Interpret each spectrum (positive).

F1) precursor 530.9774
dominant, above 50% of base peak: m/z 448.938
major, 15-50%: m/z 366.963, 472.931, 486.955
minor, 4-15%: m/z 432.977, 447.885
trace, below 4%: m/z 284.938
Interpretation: Reads as inorganic or metal-containing ion. Eluted at 2.6 min.

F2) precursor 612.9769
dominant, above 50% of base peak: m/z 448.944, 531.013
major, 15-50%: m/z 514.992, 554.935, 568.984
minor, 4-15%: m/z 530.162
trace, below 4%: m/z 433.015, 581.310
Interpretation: Reads as inorganic or metal-containing ion. A better scan would help confirm this. Eluted at 2.7 min.

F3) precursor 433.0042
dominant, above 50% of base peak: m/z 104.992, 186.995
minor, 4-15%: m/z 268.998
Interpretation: Probably not a sample metabolite as such: salt cluster ion, C10H15O10Na6+. Eluted at 2.7 min.

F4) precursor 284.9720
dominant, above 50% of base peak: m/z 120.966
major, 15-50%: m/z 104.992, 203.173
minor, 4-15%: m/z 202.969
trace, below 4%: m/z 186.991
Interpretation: Probably not a sample metabolite as such: salt cluster ion, C6H9O6Na3K+. Eluted at 2.7 min.

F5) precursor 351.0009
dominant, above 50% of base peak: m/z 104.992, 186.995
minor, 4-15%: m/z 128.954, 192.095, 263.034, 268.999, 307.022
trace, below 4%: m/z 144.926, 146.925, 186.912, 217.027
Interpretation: Probably not a sample metabolite as such: salt cluster ion, C8H12O8Na5+. Eluted at 2.7 min.

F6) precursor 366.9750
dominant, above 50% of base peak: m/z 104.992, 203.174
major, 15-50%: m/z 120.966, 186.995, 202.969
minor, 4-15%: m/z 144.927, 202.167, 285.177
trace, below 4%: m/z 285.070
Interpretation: Probably not a sample metabolite as such: salt cluster ion, C8H12O8Na4K+. Eluted at 2.7 min.

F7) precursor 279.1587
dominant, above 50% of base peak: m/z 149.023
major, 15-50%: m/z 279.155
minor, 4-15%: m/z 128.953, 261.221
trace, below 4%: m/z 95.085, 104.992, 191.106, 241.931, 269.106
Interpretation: C16H23O4+; most likely C16H22O4 as [M+H]+. No structure assigned. Eluted at 2.8 min.
Possible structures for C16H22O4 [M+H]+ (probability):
0.30 Dibutyl phthalate, CCCCOC(=O)c1ccccc1C(=O)OCCCC
0.11 Diisobutyl phthalate, CC(C)COC(=O)c1ccccc1C(=O)OCC(C)C
0.07 MEHP, CCCCC(CC)COC(=O)c1ccccc1C(=O)O
0.05 Octyl hydrogen phthalate, CCCCCCCCOC(=O)c1ccccc1C(=O)O
0.47 not listed
Annotated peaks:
149.023 C8H5O3+

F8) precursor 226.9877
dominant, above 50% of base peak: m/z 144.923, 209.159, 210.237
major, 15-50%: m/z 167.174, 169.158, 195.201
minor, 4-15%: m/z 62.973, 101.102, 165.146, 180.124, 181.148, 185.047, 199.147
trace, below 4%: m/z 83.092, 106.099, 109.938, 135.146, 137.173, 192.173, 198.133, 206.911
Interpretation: Reads as inorganic or metal-containing ion. A better scan would help confirm this. Eluted at 2.8 min.

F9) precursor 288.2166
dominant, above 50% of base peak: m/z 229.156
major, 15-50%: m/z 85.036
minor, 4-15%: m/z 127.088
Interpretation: Best ion formula, uncertain: C15H30NO4+. A better scan would help confirm this. Some main peaks are unassigned, so the spectrum may be mixed. Eluted at 2.9 min.

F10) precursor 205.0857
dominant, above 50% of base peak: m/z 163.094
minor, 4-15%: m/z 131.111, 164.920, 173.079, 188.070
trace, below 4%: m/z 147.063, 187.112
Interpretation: Best ion formula, uncertain: C12H13O3+. A better scan would help confirm this. Some main peaks are unassigned, so the spectrum may be mixed. Eluted at 2.9 min.

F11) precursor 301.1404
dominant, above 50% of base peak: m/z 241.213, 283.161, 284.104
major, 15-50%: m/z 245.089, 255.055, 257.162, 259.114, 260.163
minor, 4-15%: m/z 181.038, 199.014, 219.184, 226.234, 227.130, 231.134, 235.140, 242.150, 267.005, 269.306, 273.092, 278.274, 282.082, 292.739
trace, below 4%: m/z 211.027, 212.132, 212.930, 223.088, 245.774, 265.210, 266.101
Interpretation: The ion is C16H22NaO4+. This ion alone may not settle the call. Eluted at 3.0 min.

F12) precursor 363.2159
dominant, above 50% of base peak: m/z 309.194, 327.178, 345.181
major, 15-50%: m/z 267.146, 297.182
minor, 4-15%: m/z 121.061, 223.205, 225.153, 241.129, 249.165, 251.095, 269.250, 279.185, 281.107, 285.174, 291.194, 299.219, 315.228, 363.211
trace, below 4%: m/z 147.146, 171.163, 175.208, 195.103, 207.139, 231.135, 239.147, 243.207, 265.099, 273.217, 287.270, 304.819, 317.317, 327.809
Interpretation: The ion is C21H31O5+. A better scan would help confirm this. Some main peaks are unassigned, so the spectrum may be mixed. Eluted at 3.0 min.

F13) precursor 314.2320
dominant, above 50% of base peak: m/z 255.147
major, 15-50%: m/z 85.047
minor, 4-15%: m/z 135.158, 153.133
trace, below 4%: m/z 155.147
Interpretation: Best ion formula, uncertain: C17H32NO4+. A better scan would help confirm this. Eluted at 3.1 min.

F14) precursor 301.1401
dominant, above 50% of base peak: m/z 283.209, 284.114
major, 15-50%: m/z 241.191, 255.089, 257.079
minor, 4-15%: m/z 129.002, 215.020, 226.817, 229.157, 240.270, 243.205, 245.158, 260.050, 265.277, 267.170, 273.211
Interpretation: The ion is C16H22NaO4+. This ion alone may not settle the call. Eluted at 3.4 min.

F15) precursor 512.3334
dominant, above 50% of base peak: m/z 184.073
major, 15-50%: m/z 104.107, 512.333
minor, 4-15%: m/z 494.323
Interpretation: A weak lead: LPC 16:0;O, C24H50NO8P, [M+H]+. Eluted at 3.4 min.
Annotated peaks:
512.333 C24H51NO8P+ precursor
494.323 C24H49NO7P+ loss of H2O
184.073 C5H15NO4P+
104.107 C5H14NO+

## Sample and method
Source: Homo sapiens
MS platform: LTQ Velos ETD
Material: blood plasma
Clinical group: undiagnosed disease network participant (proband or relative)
Method: LC-MS/MS lipidomics positive mode
Study: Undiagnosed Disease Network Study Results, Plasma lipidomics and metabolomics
